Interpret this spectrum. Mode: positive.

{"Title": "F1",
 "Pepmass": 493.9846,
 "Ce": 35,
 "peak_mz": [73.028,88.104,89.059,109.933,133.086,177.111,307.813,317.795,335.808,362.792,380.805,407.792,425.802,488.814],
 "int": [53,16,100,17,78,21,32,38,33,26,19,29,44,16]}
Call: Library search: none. No confident formula. The spectrum may be mixed. Eluted at 433 s.

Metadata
MS platform: Obitrap ID-X Tribrid
Run type: blank
Method: HILIC, positive ESI, metabolomics
Study: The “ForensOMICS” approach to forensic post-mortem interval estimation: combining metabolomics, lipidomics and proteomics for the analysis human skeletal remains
